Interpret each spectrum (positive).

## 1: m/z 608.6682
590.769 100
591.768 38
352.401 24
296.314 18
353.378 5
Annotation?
Likely inorganic or metal-containing ion. RT 1638 s.

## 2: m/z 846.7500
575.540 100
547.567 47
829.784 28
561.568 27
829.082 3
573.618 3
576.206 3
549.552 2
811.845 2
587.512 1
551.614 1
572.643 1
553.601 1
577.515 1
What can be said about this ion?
Best ion formula, uncertain: C53H100NO6+. RT 1638 s.
Fragment ions: 575.540: C38H71O3+

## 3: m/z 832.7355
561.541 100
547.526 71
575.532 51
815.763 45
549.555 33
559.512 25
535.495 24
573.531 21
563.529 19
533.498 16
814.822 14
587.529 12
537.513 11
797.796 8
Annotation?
Best ion formula, uncertain: C52H98NO6+. RT 1640 s.

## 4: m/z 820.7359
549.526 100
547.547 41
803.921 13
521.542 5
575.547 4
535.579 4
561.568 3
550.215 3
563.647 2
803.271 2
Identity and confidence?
Best ion formula, uncertain: C51H98NO6+. RT 1642 s.

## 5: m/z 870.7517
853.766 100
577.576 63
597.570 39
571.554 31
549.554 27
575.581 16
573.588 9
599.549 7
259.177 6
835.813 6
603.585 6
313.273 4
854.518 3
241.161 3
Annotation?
Best ion formula, uncertain: C55H100NO6+. RT 1642 s.

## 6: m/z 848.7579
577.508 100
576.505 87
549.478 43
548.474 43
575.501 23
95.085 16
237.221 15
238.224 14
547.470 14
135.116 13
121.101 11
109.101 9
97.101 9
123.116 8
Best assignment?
Best ion formula, uncertain: C53H100NO6+. What was isolated is the M+2 isotope of that ion. RT 1642 s.

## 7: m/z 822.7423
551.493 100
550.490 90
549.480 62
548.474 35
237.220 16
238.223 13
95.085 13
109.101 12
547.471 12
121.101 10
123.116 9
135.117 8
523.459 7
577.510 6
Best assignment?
Best ion formula, uncertain: C51H98NO6+. What was isolated is the M+2 isotope of that ion. RT 1644 s.

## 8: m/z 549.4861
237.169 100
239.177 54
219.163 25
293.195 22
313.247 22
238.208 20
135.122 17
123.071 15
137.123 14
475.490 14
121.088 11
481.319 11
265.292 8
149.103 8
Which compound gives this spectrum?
Composition C35H65O4+; not identified further. A better scan would help confirm this. RT 1645 s.

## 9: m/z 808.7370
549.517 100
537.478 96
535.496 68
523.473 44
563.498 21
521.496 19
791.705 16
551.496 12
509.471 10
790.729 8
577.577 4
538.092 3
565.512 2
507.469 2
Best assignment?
Composition C50H98NO6+; not identified further. RT 1646 s.

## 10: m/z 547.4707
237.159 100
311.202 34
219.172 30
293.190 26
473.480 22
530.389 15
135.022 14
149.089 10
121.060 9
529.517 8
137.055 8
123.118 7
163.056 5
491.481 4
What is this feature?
Composition C35H63O4+; not identified further. A better scan would help confirm this. Some main peaks are unassigned, so the spectrum may be mixed. RT 1646 s.

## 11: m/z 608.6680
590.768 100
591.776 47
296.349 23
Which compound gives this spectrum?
Best ion formula, uncertain: C41H86NO+. A better scan would help confirm this. RT 1647 s.

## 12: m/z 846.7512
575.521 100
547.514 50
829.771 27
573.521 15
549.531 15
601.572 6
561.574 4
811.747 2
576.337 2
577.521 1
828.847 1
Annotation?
Best ion formula, uncertain: C53H100NO6+. RT 1648 s.
Fragment ions: 573.521: C38H69O3+; 575.521: C34H71O6+

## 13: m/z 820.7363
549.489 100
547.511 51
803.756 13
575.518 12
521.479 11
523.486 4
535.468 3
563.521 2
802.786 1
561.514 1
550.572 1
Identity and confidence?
Best ion formula, uncertain: C51H98NO6+. RT 1651 s.
Fragment ions: 549.489: C35H65O4+

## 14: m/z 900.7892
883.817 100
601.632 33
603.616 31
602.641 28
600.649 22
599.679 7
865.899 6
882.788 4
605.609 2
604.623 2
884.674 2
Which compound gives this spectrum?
Composition C57H104NO6+; not identified further. What was isolated is the M+2 isotope of that ion. RT 1651 s.

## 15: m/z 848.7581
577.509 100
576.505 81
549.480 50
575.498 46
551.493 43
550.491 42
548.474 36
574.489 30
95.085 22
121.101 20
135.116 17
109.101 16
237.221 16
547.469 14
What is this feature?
Best ion formula, uncertain: C53H100NO6+. What was isolated is the M+2 isotope of that ion. RT 1652 s.

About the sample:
Source given for the study: soil microbial community
MS platform: LTQ Orbitrap Velos Pro
Preparation in this study: Soil extracted with MPLEx (chloroform/methanol/water); lipid layer analysed by reversed-phase LC-MS/MS (CSH C18, 34 min gradient) on an LTQ Orbitrap Velos Pro, positive mode, HCD and CID.
Sample: material: arid grassland soil; method: LC-MS/MS positive mode, reversed-phase lipidomics; treatment: rewetting with water to 19% gravimetric water; time: 180 min after wet-up
Title: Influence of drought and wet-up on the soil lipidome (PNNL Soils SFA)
